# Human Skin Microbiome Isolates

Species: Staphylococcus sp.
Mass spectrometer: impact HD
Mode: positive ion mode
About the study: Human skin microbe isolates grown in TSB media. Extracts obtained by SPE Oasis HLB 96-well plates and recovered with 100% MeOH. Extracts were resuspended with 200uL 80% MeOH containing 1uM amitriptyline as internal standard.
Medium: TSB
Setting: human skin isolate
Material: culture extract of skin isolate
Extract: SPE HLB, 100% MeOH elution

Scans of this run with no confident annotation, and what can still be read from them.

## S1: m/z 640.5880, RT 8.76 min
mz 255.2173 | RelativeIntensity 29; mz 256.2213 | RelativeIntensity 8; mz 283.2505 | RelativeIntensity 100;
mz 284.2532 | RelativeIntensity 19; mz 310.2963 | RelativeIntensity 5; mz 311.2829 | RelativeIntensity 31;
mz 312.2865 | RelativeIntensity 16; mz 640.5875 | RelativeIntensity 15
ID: Best ion formula, uncertain: C39H78NO5+.

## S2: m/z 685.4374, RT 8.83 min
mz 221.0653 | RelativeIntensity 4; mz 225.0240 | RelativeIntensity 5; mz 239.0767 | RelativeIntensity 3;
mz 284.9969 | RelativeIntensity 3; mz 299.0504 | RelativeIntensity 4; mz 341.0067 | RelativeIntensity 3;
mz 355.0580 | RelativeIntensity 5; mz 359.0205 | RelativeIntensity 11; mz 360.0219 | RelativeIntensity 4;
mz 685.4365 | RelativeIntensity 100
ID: Best ion formula, uncertain: C42H63NaO4P+. This ion alone may not settle the call.

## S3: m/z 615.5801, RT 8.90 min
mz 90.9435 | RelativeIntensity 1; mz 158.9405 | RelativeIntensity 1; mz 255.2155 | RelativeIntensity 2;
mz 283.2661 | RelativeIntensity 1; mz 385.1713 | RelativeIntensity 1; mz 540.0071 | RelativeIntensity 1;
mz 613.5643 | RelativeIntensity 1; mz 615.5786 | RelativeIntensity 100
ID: Best ion formula, uncertain: C38H76N2NaO2+. A better scan would help confirm this.

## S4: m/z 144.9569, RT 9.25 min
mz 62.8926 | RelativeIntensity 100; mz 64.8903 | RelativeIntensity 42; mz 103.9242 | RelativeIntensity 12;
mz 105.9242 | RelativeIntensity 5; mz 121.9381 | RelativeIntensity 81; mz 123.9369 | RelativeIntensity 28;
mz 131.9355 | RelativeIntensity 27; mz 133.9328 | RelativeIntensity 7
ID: Reads as inorganic or metal-containing ion.

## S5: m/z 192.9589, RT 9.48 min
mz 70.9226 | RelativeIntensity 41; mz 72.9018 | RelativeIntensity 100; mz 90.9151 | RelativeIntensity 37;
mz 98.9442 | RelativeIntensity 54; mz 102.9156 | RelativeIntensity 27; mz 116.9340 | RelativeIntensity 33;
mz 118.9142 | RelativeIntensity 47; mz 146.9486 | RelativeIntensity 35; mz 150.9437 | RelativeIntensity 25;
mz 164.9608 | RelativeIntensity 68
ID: Reads as inorganic or metal-containing ion.

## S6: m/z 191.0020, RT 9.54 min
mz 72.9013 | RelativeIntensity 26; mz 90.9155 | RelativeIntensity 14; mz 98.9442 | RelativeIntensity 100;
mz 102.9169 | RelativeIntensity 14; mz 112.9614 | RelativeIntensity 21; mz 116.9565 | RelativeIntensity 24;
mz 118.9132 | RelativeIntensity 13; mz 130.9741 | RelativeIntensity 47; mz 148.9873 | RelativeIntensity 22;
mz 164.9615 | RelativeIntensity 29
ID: Reads as inorganic or metal-containing ion.

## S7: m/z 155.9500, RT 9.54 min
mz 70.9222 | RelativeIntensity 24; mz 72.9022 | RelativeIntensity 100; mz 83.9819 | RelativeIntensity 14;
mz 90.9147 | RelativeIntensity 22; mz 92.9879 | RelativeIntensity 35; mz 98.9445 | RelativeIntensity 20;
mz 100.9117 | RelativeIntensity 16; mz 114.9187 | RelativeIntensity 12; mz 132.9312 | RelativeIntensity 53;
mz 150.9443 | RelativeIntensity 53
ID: Reads as inorganic or metal-containing ion.

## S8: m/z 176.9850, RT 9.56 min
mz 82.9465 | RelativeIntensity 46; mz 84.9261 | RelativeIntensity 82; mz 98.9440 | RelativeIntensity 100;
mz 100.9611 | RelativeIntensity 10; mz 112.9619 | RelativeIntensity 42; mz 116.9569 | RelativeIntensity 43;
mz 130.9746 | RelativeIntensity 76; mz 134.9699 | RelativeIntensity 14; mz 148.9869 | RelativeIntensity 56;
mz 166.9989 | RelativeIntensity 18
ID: Reads as inorganic or metal-containing ion.

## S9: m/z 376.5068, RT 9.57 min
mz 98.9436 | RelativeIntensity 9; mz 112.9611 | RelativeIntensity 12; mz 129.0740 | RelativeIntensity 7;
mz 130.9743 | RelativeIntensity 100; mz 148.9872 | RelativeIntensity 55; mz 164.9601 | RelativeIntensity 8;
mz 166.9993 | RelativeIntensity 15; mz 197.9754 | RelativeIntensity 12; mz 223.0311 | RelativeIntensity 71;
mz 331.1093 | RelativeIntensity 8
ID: Reads as inorganic or metal-containing ion. A better scan would help confirm this.

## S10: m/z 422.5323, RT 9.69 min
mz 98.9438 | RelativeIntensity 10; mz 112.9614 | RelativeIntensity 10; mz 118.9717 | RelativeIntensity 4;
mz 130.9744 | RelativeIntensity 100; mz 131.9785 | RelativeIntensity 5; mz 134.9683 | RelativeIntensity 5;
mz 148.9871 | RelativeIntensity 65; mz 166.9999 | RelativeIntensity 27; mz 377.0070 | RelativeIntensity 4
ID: Reads as inorganic or metal-containing ion.

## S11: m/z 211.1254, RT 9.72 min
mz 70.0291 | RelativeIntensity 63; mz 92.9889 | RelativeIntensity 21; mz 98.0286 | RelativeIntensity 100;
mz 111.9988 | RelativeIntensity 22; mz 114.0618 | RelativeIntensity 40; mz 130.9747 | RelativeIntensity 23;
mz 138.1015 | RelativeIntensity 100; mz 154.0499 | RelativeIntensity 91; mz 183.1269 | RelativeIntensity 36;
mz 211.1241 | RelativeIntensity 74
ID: Formula: undetermined. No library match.

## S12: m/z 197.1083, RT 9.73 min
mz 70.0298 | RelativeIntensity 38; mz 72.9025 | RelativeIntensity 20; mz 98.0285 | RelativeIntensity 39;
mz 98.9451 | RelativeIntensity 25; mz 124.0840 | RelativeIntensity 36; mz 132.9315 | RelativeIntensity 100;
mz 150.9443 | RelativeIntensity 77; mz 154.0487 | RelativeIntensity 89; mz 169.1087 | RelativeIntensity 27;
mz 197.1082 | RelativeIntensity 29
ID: Formula: undetermined. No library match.

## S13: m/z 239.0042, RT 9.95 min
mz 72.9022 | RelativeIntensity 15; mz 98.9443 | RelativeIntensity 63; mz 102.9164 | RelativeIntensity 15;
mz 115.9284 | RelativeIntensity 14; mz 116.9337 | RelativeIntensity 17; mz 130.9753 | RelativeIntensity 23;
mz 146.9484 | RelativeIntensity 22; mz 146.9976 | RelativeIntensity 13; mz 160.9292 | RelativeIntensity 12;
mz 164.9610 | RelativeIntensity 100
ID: Reads as inorganic or metal-containing ion.
